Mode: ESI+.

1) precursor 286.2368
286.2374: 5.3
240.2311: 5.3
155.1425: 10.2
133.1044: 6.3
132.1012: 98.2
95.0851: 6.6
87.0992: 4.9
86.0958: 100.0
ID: [M+H]+ of C16H31NO3; a weak lead is 2-(decanoylamino)hexanoic acid, CCCCCCCCCC(=O)NC(CCCC)C(=O)O or something close to it. tR 11.2 min.
Peak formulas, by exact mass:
  286.2374 = C16H32NO3+ precursor
  240.2311 = C15H30NO+ loss of CH2O2
  155.1425 = C10H19O+ loss of C6H13NO2
  132.1012 = C6H14NO2+ loss of C10H18O
  95.0851 = C7H11+ loss of C9H21NO3
  86.0958 = C5H12N+
Structure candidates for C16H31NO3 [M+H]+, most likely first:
  Leu-C10:0, CCCCCCCCCC(=O)NC(CC(C)C)C(=O)O 0.30
  2-(decanoylamino)hexanoic acid, CCCCCCCCCC(=O)NC(CCCC)C(=O)O 0.04
  2-(decanoylamino)-3-methylpentanoic acid, CCCCCCCCCC(=O)NC(C(=O)O)C(C)CC (in silico) 0.03
  something else 0.63

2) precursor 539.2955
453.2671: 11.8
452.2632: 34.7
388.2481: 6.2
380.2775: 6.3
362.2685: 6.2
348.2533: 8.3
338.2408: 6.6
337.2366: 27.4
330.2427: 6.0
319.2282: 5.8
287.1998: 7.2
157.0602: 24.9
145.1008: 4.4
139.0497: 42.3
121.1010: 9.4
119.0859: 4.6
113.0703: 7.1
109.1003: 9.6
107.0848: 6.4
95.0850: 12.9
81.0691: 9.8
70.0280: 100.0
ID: Best ion formula, uncertain: C27H43N2O9+. tR 11.2 min.
Peak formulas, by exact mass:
  452.2632 = C24H38NO7+ loss of C3H5NO2
  388.2481 = C23H34NO4+ loss of C4H9NO5
  380.2775 = C22H38NO4+ loss of C5H5NO5
  362.2685 = C22H36NO3+ loss of C5H7NO6
  348.2533 = C21H34NO3+ loss of C6H9NO6
  337.2366 = C20H33O4+
  330.2427 = C21H32NO2+
  287.1998 = C19H27O2+
  157.0602 = C6H9N2O3+
  145.1008 = C11H13+
  139.0497 = C6H7N2O2+
  121.1010 = C9H13+
  119.0859 = C9H11+
  113.0703 = C5H9N2O+
  109.1003 = C8H13+
  107.0848 = C8H11+
  95.0850 = C7H11+
  81.0691 = C6H9+
  70.0280 = C3H4NO+

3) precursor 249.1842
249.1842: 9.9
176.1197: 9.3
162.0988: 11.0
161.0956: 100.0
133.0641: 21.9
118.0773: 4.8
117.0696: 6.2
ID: C16H25O2+; most likely C16H24O2 as [M+H]+. No structure assigned. tR 11.3 min.
Peak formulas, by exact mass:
  249.1842 = C16H25O2+ precursor
  161.0956 = C11H13O+ loss of C5H12O
  133.0641 = C9H9O+ loss of C7H16O
  117.0696 = C9H9+ loss of C7H16O2

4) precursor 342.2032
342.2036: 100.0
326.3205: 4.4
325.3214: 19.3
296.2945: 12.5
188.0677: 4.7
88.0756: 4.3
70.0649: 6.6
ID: Best ion formula, uncertain: C19H29NNaO3+. tR 11.3 min.

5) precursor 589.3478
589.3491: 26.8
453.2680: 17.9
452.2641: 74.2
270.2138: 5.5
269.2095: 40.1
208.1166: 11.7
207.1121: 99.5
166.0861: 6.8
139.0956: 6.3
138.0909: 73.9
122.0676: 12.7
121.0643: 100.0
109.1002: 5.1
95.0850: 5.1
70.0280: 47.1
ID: By mass alone: 95.0850 C7H11+, 70.0280 C3H4NO+. tR 11.3 min.

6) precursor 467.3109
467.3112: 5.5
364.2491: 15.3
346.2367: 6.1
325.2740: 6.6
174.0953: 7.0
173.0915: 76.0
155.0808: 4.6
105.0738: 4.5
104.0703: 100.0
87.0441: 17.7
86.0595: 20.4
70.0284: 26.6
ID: By mass alone: 104.0703 C4H10NO2+, 87.0441 C4H7O2+, 86.0595 C4H8NO+, 70.0284 C3H4NO+. Candidate ion formulas, none certain: C25H43N2O6+ 0.11. tR 11.4 min.

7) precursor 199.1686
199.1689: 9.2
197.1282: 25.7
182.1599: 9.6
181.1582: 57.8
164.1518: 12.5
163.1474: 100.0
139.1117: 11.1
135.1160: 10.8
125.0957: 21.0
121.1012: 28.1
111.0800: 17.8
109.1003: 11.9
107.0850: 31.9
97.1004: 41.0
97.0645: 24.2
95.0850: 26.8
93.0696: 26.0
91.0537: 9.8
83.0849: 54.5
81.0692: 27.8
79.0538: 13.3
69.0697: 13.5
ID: [M+H]+ of C12H22O2, probably 5-Dodecanolide, CCCCCCCC1CCCC(=O)O1. Class: Lactones. tR 11.6 min.
Peak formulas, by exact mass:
  199.1689 = C12H23O2+ precursor
  181.1582 = C12H21O+ loss of H2O
  163.1474 = C12H19+ loss of 2 H2O
  139.1117 = C9H15O+ loss of C3H8O
  135.1160 = C10H15+ loss of C2H8O2
  125.0957 = C8H13O+ loss of C4H10O
  121.1012 = C9H13+ loss of C3H10O2
  111.0800 = C7H11O+ loss of C5H12O
  109.1003 = C8H13+ loss of C4H10O2
  107.0850 = C8H11+ loss of C4H12O2
  97.1004 = C7H13+ loss of C5H10O2
  97.0645 = C6H9O+ loss of C6H14O
  95.0850 = C7H11+ loss of C5H12O2
  93.0696 = C7H9+ loss of C5H14O2
  91.0537 = C7H7+ loss of C5H16O2
  83.0849 = C6H11+ loss of C6H12O2
  81.0692 = C6H9+ loss of C6H14O2
  79.0538 = C6H7+ loss of C6H16O2
  69.0697 = C5H9+ loss of C7H14O2
Structure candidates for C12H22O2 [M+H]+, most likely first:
  5-Dodecanolide, CCCCCCCC1CCCC(=O)O1 0.71
  gamma-Dodecalactone, CCCCCCCCC1CCC(=O)O1 0.05
  7-Hexyloxepan-2-one, CCCCCCC1CCCCC(=O)O1 0.05
  something else 0.19

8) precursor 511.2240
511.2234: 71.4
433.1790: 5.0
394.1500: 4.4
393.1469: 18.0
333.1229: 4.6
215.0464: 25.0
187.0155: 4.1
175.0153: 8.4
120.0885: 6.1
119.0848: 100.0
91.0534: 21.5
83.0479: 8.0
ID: Best ion formula, uncertain: C29H36O6P+. tR 11.6 min.
Peak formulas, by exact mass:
  511.2234 = C29H36O6P+ precursor
  433.1790 = C23H30O6P+ loss of C6H6
  333.1229 = C18H22O4P+ loss of C11H14O2
  119.0848 = C9H11+
  91.0534 = C7H7+
  83.0479 = C5H7O+
Structure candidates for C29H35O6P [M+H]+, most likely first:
  CC(C)(c1ccccc1)c1ccc(OP2(=O)OCC(CO)(CO)CO2)c(C(C)(C)c2ccccc2)c1 (in silico) 0.10
  something else 0.90

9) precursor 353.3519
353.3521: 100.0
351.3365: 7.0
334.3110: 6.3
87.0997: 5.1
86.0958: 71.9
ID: C22H45N2O+; most likely C22H44N2O as [M+H]+. No structure assigned. A better scan would help confirm this. tR 11.7 min.
Peak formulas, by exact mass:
  353.3521 = C22H45N2O+ precursor
  86.0958 = C5H12N+

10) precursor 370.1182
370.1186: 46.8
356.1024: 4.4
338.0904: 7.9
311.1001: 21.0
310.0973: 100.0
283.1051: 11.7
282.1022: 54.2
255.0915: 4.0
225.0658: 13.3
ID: [M+H]+ of C22H15N3O3; a weak lead is COC(=O)c1cc2c([nH]c3ccccc32)c(C(=O)c2c[nH]c3ccccc23)n1 or something close to it. tR 11.8 min.
Peak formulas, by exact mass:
  370.1186 = C22H16N3O3+ precursor
  356.1024 = C21H14N3O3+ loss of CH2
  338.0904 = C21H12N3O2+ loss of CH4O
  310.0973 = C20H12N3O+ loss of C2H4O2
  282.1022 = C19H12N3+ loss of C3H4O3
  255.0915 = C18H11N2+ loss of C4H5NO3
  225.0658 = C13H9N2O2+ loss of C9H7NO
Structure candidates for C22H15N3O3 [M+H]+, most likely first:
  COC(=O)c1cc2c([nH]c3ccccc32)c(C(=O)c2c[nH]c3ccccc23)n1 0.41
  COC(=O)c1cc2c([nH]c3ccccc32)c(=O)c(-c2c[nH]c3ccccc23)n1 (in silico) 0.06
  something else 0.53

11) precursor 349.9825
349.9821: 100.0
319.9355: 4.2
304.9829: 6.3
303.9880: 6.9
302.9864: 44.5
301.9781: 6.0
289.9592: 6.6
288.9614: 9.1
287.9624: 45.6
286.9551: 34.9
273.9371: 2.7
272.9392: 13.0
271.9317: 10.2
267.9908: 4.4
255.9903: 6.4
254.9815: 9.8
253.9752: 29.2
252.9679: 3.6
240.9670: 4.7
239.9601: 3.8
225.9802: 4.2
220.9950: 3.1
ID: Likely inorganic or metal-containing ion. tR 12.0 min.

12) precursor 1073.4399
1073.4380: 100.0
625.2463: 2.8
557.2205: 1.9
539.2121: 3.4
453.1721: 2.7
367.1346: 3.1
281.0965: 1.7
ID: C48H74NaO25+; most likely C48H74O25 as [M+Na]+. No structure assigned. tR 12.0 min.
Structure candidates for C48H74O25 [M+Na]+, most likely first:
  CC(O)CC(=O)OC(C)CC(=O)OC(C)CC(=O)OC(C)CC(=O)OC(C)CC(=O)OC(C)CC(=O)OC(C)CC(=O)OC(C)CC(=O)OC(C)CC(=O)OC(C)CC(=O)OC(C)CC(=O)OC(C)CC(=O)O (in silico) 0.21
  something else 0.79

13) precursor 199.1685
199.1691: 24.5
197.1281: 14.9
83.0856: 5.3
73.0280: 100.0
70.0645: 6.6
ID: Likely the lipid FA 12:1 (C12H22O2, [M+H]+). tR 12.3 min.
Peak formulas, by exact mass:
  199.1691 = C12H23O2+ precursor
  83.0856 = C6H11+ loss of C6H12O2
  73.0280 = C3H5O2+ loss of C9H18

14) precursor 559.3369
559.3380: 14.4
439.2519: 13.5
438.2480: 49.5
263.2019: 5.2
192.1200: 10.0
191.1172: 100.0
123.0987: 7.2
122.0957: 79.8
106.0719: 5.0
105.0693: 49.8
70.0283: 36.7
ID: By mass alone: 105.0693 C8H9+, 70.0283 C3H4NO+. tR 12.3 min.

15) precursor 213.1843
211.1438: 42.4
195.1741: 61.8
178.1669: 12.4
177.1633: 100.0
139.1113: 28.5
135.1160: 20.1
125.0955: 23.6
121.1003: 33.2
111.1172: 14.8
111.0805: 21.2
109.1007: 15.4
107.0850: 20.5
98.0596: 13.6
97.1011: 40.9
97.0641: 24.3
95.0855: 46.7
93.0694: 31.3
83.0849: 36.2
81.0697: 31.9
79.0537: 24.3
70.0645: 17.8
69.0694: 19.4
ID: Neutral losses: H2O to 195.1741, 2 H2O to 177.1633. By mass alone: 111.1172 C8H15+, 109.1007 C8H13+, 97.1011 C7H13+, 95.0855 C7H11+, 83.0849 C6H11+, 81.0697 C6H9+, 69.0694 C5H9+. tR 12.4 min.

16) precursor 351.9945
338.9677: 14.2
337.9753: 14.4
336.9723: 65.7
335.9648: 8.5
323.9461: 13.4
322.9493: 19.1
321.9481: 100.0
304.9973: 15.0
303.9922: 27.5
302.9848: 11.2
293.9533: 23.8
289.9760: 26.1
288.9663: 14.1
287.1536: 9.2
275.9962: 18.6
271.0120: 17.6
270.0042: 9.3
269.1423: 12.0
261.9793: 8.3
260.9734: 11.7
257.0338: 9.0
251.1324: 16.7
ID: Likely inorganic or metal-containing ion. tR 12.4 min.

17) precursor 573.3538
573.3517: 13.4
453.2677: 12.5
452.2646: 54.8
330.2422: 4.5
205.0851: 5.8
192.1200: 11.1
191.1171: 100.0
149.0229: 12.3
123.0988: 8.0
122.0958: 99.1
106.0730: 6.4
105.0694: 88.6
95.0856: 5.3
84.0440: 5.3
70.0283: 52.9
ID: By mass alone: 122.0958 C8H12N+, 105.0694 C8H9+, 95.0856 C7H11+, 84.0440 C4H6NO+, 70.0283 C3H4NO+. tR 12.7 min.

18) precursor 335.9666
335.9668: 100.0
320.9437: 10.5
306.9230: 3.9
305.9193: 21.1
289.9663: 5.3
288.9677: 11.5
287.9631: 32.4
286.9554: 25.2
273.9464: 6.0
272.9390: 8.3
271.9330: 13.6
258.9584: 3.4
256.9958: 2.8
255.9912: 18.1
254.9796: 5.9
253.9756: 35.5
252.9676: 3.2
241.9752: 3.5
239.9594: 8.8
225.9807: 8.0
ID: Likely inorganic or metal-containing ion. tR 12.7 min.

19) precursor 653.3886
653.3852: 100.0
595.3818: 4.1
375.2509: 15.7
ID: Best ion formula, uncertain: C32H59O13+. The selected precursor is its M+2 isotope peak. tR 12.8 min.

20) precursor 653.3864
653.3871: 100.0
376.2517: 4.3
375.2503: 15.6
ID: Best ion formula, uncertain: C32H59O13+. The selected precursor is its M+2 isotope peak. tR 12.8 min.

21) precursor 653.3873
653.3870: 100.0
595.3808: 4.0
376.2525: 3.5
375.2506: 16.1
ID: Best ion formula, uncertain: C32H59O13+. The selected precursor is its M+2 isotope peak. tR 12.8 min.

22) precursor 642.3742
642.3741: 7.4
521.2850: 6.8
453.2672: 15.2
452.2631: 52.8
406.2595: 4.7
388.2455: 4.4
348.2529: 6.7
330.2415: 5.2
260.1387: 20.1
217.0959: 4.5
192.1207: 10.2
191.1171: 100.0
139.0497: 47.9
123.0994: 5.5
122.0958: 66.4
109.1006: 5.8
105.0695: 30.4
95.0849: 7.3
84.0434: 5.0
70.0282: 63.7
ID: By mass alone: 122.0958 C8H12N+, 109.1006 C8H13+, 105.0695 C8H9+, 70.0282 C3H4NO+. Candidate ion formulas, none certain: C33H57NO9P+ 0.37. tR 13.1 min.

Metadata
Species: Burkholderia
Instrument: impact
Medium: LB
Strain: Burkholderia cenocepacia J2315
Extract: ethyl acetate
Time: 48 h
Study: Burkholderia trimethoprim LB
